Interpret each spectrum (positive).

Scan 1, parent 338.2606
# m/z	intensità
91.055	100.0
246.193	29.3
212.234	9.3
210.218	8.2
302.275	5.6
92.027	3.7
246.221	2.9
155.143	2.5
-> C21H37ClN+; most likely C21H37ClN as [M]+. No structure assigned. Likely class: Benzene and substituted derivatives. This scan alone may not settle the call. Confidence 0.73. RT 10.0 min.
Structure candidates for C21H37ClN [M]+, most likely first: 0.30 benzyl-(chloromethyl)-dodecyl-methylazanium, CCCCCCCCCCCC[N+](C)(CCl)Cc1ccccc1; 0.29 [chloro(phenyl)methyl]-dodecyl-dimethylazanium, CCCCCCCCCCCC[N+](C)(C)C(Cl)c1ccccc1; 0.41 none of these
Peak formulas, by exact mass: 91.055: C7H7+

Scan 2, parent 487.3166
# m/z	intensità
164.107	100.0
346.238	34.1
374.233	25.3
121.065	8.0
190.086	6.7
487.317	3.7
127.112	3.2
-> Best ion formula, uncertain: C28H43N2O5+. Confidence 0.61. RT 10.0 min.
Peak formulas, by exact mass: 121.065: C8H9O+; 164.107: C10H14NO+; 190.086: C11H12NO2+; 346.238: C21H32NO3+; 374.233: C22H32NO4+; 487.317: precursor

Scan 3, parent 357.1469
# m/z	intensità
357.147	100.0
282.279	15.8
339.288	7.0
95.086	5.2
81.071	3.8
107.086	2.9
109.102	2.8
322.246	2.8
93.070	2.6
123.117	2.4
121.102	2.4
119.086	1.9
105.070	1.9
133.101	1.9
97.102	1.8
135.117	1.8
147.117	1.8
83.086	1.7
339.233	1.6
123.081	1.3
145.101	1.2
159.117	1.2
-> By mass alone: 159.117 C12H15+, 147.117 C11H15+, 145.101 C11H13+, 135.117 C10H15+, 133.101 C10H13+, 123.117 C9H15+, 123.081 C8H11O+, 121.102 C9H13+, 119.086 C9H11+, 109.102 C8H13+, 107.086 C8H11+, 105.070 C8H9+, 97.102 C7H13+, 95.086 C7H11+, 93.070 C7H9+, 83.086 C6H11+, 81.071 C6H9+. No formula scored well. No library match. RT 10.0 min.

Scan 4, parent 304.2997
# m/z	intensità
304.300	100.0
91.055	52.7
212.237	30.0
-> Benzododecinium, CCCCCCCCCCCC[N+](C)(C)Cc1ccccc1 or a close isomer (C21H38N, [M]+). Likely class: Benzene and substituted derivatives. Confidence 0.97. RT 10.1 min.
Structure candidates for C21H38N [M]+, most likely first: 0.97 Benzododecinium, CCCCCCCCCCCC[N+](C)(C)Cc1ccccc1; 0.03 none of these
Peak formulas, by exact mass: 91.055: C7H7+; 212.237: C14H30N+ loss of C7H8; 304.300: precursor

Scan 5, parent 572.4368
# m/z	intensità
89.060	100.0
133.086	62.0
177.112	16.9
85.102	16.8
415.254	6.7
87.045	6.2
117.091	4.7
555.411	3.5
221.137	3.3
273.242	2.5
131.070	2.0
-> Tentatively CCCCCCCCCCOCCOCCOCCOCCOCCOCCOCCOCCOCCO or a related isomer (C28H58O10, [M+NH4]+). Likely class: Organooxygen compounds. Confidence 0.52. RT 10.1 min.
Structure candidates for C28H58O10 [M+NH4]+, most likely first: 0.52 CCCCCCCCCCOCCOCCOCCOCCOCCOCCOCCOCCOCCO; 0.04 CC(C)CCCCCCCOCCOCCOCCOCCOCCOCCOCCOCCOCCO; 0.44 none of these
Peak formulas, by exact mass: 85.102: C6H13+; 87.045: C4H7O2+; 89.060: C4H9O2+; 117.091: C6H13O2+; 133.086: C6H13O3+; 177.112: C8H17O4+; 415.254: C18H39O10+

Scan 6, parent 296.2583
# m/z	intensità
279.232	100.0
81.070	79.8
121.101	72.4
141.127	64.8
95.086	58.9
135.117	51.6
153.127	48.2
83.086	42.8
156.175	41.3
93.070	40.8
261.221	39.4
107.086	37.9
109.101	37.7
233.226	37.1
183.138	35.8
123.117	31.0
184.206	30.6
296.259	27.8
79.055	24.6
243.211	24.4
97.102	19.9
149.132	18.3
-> Composition C18H34NO2+; not identified further. Confidence 1.00. RT 10.2 min.
Peak formulas, by exact mass: 79.055: C6H7+; 81.070: C6H9+; 83.086: C6H11+; 93.070: C7H9+; 95.086: C7H11+; 97.102: C7H13+; 107.086: C8H11+; 109.101: C8H13+; 121.101: C9H13+; 123.117: C9H15+; 135.117: C10H15+; 141.127: C9H17O+; 149.132: C11H17+; 153.127: C10H17O+; 156.175: C10H22N+; 183.138: C11H19O2+; 184.206: C12H26N+; 233.226: C17H29+ loss of CH5NO2; 243.211: C18H27+ loss of 2 H2O + NH3; 296.259: precursor

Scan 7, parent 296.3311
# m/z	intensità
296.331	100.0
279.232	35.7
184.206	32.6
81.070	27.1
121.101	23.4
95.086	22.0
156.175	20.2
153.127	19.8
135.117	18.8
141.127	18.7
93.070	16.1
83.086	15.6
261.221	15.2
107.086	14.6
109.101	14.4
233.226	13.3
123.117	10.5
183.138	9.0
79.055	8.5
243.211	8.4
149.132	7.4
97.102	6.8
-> Composition C20H42N+; not identified further. This scan alone may not settle the call. RT 10.2 min.

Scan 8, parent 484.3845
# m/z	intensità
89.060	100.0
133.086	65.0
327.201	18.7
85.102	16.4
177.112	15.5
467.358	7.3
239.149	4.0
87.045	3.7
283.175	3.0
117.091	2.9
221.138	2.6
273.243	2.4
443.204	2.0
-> Tentatively CCCCCCCCCCOCCOCCOCCOCCOCCOCCOCCO or a related isomer (C24H50O8, [M+NH4]+). Likely class: Organooxygen compounds. Confidence 0.65. RT 10.2 min.
Structure candidates for C24H50O8 [M+NH4]+, most likely first: 0.65 CCCCCCCCCCOCCOCCOCCOCCOCCOCCOCCO; 0.35 none of these
Peak formulas, by exact mass: 85.102: C6H13+; 89.060: C4H9O2+; 133.086: C6H13O3+; 177.112: C8H17O4+; 327.201: C14H31O8+; 467.358: C24H51O8+ loss of NH3

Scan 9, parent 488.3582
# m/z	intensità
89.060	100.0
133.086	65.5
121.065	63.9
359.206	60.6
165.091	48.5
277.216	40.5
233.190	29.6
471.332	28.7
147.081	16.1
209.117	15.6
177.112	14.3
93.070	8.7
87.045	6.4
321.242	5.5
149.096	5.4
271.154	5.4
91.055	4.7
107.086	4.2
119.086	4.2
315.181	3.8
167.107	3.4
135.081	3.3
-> [M+NH4]+ of C26H46O7, probably CC(C)(C)CC(C)(C)c1ccc(OCCOCCOCCOCCOCCOCCO)cc1. Likely class: Benzene and substituted derivatives. Confidence 0.77. RT 10.3 min.
Structure candidates for C26H46O7 [M+NH4]+, most likely first: 0.77 CC(C)(C)CC(C)(C)c1ccc(OCCOCCOCCOCCOCCOCCO)cc1; 0.23 none of these
Peak formulas, by exact mass: 87.045: C4H7O2+; 91.055: C7H7+; 93.070: C7H9+; 107.086: C8H11+; 119.086: C9H11+; 121.065: C8H9O+; 147.081: C10H11O+; 149.096: C10H13O+; 165.091: C10H13O2+; 209.117: C12H17O3+; 233.190: C16H25O+ from *CCOc1ccc(C(C)(C)CC(C)(C)C)cc1; 271.154: C14H23O5+; 359.206: C18H31O7+ from *c1ccc(OCCOCCOCCOCCOCCOCCO)cc1; 471.332: C26H47O7+ loss of NH3

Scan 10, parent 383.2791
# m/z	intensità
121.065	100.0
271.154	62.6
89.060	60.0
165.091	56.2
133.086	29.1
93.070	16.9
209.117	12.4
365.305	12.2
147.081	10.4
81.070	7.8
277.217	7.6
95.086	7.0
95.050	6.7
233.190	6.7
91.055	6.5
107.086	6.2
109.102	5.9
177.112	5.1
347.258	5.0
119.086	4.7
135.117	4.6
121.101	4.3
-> [M+H]+ of C22H38O5, probably Triton X-45(n=4), CC(C)(C)CC(C)(C)c1ccc(OCCOCCOCCOCCO)cc1. Likely class: Benzene and substituted derivatives. Confidence 0.74. RT 10.3 min.
Structure candidates for C22H38O5 [M+H]+, most likely first: 0.74 Triton X-45(n=4), CC(C)(C)CC(C)(C)c1ccc(OCCOCCOCCOCCO)cc1; 0.26 none of these
Peak formulas, by exact mass: 81.070: C6H9+; 91.055: C7H7+; 93.070: C7H9+; 95.050: C6H7O+; 95.086: C7H11+; 107.086: C8H11+; 109.102: C8H13+; 119.086: C9H11+; 121.065: C8H9O+; 121.101: C9H13+; 135.117: C10H15+; 147.081: C10H11O+; 165.091: C10H13O2+; 209.117: C12H17O3+; 233.190: C16H25O+ from *CCOc1ccc(C(C)(C)CC(C)(C)C)cc1; 271.154: C14H23O5+ from *c1ccc(OCCOCCOCCOCCO)cc1; 277.217: C18H29O2+ from *CCOCCOc1ccc(C(C)(C)CC(C)(C)C)cc1

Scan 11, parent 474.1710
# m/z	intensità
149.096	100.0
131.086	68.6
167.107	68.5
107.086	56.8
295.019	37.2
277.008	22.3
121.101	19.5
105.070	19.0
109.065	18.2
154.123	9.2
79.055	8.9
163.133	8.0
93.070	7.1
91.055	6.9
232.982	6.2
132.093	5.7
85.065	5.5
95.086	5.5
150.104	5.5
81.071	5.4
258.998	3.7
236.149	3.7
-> By mass alone: 163.133 C8H19O3+, 154.123 C9H16NO+, 149.096 C10H13O+, 131.086 C10H11+, 121.101 C9H13+, 109.065 C7H9O+, 107.086 C8H11+, 105.070 C8H9+, 95.086 C7H11+, 93.070 C7H9+, 91.055 C7H7+, 85.065 C5H9O+, 81.071 C6H9+, 79.055 C6H7+. No formula scored well. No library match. RT 10.3 min.

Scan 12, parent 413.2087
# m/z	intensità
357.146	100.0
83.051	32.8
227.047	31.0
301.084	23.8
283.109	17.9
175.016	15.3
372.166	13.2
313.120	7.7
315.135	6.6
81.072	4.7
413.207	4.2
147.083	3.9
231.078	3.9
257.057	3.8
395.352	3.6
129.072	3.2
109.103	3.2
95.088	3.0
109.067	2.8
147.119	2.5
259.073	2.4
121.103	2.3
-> Best ion formula, uncertain: C21H34O6P+. Confidence 0.53. RT 10.3 min.
Peak formulas, by exact mass: 175.016: C6H8O4P+; 227.047: C10H12O4P+; 283.109: C14H20O4P+; 301.084: C13H18O6P+; 357.146: C17H26O6P+ loss of C4H8; 413.207: precursor

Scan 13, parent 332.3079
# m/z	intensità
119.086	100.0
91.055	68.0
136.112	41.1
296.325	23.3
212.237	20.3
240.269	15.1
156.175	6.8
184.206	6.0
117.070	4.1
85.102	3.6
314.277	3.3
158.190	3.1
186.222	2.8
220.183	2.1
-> By mass alone: 156.175 C10H22N+, 136.112 C9H14N+, 119.086 C9H11+, 91.055 C7H7+. Commonly read as 91.055 (benzyl or tropylium), though other structures fit. Formula candidates: C20H43ClN+ 0.10. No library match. RT 10.3 min.

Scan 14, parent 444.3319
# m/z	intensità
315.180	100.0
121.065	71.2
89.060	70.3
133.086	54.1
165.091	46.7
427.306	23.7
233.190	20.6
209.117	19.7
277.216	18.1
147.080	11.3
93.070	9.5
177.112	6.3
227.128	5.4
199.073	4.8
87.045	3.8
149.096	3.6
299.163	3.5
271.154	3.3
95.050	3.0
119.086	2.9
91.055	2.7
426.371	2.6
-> [M+NH4]+ of C24H42O6, probably CC(C)(C)CC(C)(C)c1ccc(OCCOCCOCCOCCOCCO)cc1. Likely class: Benzene and substituted derivatives. Confidence 0.76. RT 10.3 min.
Structure candidates for C24H42O6 [M+NH4]+, most likely first: 0.76 CC(C)(C)CC(C)(C)c1ccc(OCCOCCOCCOCCOCCO)cc1; 0.24 none of these
Peak formulas, by exact mass: 93.070: C7H9+; 121.065: C8H9O+; 147.080: C10H11O+; 165.091: C10H13O2+; 209.117: C12H17O3+; 227.128: C12H19O4+; 233.190: C16H25O+ from *CCOc1ccc(C(C)(C)CC(C)(C)C)cc1; 315.180: C16H27O6+ from *c1ccc(OCCOCCOCCOCCOCCO)cc1; 427.306: C24H43O6+ loss of NH3

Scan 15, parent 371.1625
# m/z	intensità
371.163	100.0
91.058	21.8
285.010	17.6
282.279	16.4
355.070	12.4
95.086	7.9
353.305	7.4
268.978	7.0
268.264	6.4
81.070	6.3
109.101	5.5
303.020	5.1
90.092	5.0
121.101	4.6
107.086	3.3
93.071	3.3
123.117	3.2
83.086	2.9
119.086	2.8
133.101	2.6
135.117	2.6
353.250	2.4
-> Best ion formula, uncertain: C20H28KO4+. RT 10.3 min.

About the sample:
Source given for the study: environmental samples
Instrument: Q Exactive
Preparation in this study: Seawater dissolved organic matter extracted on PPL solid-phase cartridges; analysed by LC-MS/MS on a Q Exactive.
Sample: extract: PPL solid phase extraction; setting: coastal survey (MBHUI); material: seawater dissolved organic matter (PPL extract)
Study: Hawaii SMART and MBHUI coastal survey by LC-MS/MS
